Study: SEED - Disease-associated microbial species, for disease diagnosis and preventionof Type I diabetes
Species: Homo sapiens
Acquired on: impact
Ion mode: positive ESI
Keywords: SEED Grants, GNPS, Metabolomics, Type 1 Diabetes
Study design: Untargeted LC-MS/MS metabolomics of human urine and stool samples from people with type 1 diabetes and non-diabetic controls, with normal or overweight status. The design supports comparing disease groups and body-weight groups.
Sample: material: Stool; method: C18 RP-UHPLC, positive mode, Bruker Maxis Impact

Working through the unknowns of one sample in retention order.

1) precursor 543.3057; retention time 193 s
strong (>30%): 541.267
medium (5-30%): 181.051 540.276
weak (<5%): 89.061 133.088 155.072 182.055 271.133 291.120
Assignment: Tentative composition C24H47O13+. This ion alone may not settle the call. Some main peaks are unassigned, so the spectrum may be mixed.

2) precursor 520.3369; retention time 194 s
strong (>30%): 89.061 [C4H9O2+ (piece *CCOCCO)] 133.087 [C6H13O3+ (piece *CCOCCOCCO)] 177.114 [C8H17O4+ (piece *CCOCCOCCOCCO)]
medium (5-30%): 134.091 221.140 [C10H21O5+ (piece *CCOCCOCCOCCOCCO)] 503.312 [C22H47O12+ (NH3 lost)]
weak (<5%): 87.045 [C4H7O2+] 90.064 178.118 504.314
Assignment: [M+NH4]+ of C22H46O12, probably undecaethylene glycol, OCCOCCOCCOCCOCCOCCOCCOCCOCCOCCOCCO.
Structure candidates for C22H46O12 [M+NH4]+, most likely first: undecaethylene glycol, OCCOCCOCCOCCOCCOCCOCCOCCOCCOCCOCCO, p=85% | none of these, p=15%

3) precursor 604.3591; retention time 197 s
strong (>30%): 89.061 [C4H9O2+] 133.087 [C6H13O3+] 155.072 [C8H11O3+] 177.113 [C8H17O4+] 587.331 [C26H51O14+ (NH3 lost)]
medium (5-30%): 87.045 [C4H7O2+] 99.045 [C5H7O2+] 111.045 [C6H7O2+] 173.083 [C8H13O4+] 588.336
Assignment: Likely formula C26H50O14 ([M+NH4]+, ion C26H54NO14+). This scan alone may not settle the call.
